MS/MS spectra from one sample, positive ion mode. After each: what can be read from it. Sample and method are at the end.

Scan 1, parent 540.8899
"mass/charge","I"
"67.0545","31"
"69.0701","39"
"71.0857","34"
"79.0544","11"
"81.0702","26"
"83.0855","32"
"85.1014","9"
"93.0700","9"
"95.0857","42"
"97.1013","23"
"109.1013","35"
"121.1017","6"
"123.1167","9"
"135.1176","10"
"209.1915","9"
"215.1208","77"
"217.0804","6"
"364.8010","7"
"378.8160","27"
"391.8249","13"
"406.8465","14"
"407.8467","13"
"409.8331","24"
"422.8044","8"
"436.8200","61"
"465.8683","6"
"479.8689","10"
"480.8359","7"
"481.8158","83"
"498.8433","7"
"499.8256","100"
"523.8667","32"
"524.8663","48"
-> Reads as inorganic or metal-containing ion. This scan alone may not settle the call. Estimated probability 0.78.

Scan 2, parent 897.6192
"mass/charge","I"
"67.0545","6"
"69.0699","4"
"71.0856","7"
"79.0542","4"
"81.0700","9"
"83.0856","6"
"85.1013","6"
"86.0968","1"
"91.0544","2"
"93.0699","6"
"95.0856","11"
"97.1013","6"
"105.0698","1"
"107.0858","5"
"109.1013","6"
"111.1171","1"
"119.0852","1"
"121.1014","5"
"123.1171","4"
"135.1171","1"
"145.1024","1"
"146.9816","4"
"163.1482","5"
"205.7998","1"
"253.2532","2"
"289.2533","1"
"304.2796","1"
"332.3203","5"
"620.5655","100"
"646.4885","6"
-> By mass alone: 109.1013 C8H13+, 97.1013 C7H13+, 95.0856 C7H11+, 93.0699 C7H9+, 85.1013 C6H13+, 83.0856 C6H11+, 81.0700 C6H9+, 71.0856 C5H11+, 67.0545 C5H7+.

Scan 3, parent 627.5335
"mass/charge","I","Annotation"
"67.0543","26","C5H7+"
"69.0699","14","C5H9+"
"71.0856","33","C5H11+"
"79.0542","18","C6H7+"
"81.0699","31","C6H9+"
"83.0855","13","C6H11+"
"85.1011","21","C6H13+"
"91.0543","28","C7H7+"
"93.0699","17","C7H9+"
"95.0855","37","C7H11+"
"97.0650","4","C6H9O+"
"97.1012","13","C7H13+"
"105.0700","18","C8H9+"
"107.0855","7","C8H11+"
"109.1013","17","C8H13+"
"111.1172","4","C8H15+"
"117.0697","6","C9H9+"
"119.0855","23","C9H11+"
"121.1012","7","C9H13+"
"123.1170","7","C9H15+"
"131.0855","9","C10H11+"
"133.1009","14","C10H13+"
"137.1326","5","C10H17+"
"143.0861","3",""
"145.1017","5","C11H13+"
"147.1166","6","C11H15+"
"157.1015","4","C12H13+"
"171.1173","4","C13H15+"
"178.9507","12",""
"185.1331","3",""
"203.1791","14","C15H23+"
"267.2684","4","C18H35O+"
"269.2271","4","C20H29+"
"341.3047","82","C21H41O3+"
"395.3159","4","C24H43O4+"
"627.5341","100","C41H71O4+ precursor"
-> Ion formula probably C41H71O4+.
